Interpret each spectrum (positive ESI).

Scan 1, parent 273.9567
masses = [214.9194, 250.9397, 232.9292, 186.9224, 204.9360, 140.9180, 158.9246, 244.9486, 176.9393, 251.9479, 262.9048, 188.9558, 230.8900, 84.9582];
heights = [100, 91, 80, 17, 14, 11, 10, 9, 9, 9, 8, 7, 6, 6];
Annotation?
Likely inorganic or metal-containing ion. Observed at 0.2 min.

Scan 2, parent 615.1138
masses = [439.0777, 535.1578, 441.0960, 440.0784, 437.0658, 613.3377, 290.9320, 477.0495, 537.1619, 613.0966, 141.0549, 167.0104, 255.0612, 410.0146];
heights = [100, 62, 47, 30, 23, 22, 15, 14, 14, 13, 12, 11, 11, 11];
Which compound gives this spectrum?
Neutral losses: SO3 to 535.1578, C6H8O6 to 439.0777. No confident formula. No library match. Observed at 2.7 min.

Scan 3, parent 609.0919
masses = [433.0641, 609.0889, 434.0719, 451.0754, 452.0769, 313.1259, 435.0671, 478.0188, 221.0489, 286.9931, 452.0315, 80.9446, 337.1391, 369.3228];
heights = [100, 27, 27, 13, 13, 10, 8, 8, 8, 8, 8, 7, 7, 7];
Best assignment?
Formula candidates: C26H27O13P2+ 0.09. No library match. Observed at 2.8 min.

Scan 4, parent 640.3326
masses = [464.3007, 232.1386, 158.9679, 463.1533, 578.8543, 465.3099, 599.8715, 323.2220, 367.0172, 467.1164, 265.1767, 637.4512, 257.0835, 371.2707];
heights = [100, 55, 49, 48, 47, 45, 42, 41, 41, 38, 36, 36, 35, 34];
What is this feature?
Tentative composition C32H50NO12+. Some main peaks are unassigned, so the spectrum may be mixed. Observed at 3.0 min.

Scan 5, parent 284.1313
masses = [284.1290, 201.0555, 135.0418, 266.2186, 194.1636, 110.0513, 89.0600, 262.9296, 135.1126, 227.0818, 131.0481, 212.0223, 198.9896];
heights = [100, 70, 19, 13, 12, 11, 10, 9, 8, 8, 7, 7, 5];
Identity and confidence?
Low-mass fragments fit 89.0600 C4H9O2+. Formula candidates: C14H22NO3S+ 0.27. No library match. Observed at 4.1 min.

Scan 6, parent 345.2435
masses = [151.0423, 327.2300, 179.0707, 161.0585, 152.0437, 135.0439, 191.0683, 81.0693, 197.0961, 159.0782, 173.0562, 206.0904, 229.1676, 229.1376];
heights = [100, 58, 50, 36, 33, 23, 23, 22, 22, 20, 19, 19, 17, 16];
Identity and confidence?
Likely formula C22H32O3 ([M+H]+, ion C22H33O3+). Observed at 4.5 min.

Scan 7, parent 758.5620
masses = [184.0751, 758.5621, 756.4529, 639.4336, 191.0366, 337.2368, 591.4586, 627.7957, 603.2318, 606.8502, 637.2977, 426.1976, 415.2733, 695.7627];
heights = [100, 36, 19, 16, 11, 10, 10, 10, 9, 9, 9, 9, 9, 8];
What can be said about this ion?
Probably PC 34:2, C42H80NO8P, as [M+H]+. A better scan would help confirm this. Observed at 5.6 min.
Peak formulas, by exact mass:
  184.0751 = C12H10NO+
  337.2368 = C20H33O4+
  758.5621 = C42H81NO8P+ precursor

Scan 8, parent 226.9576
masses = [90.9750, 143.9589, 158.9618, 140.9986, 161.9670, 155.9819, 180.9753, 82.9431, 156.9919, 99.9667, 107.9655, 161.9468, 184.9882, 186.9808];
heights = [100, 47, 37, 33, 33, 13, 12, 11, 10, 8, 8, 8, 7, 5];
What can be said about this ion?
Likely inorganic or metal-containing ion. Observed at 7.2 min.

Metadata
Species: Homo sapiens
MS platform: maXis
Title: DrugMetabolism
MassIVE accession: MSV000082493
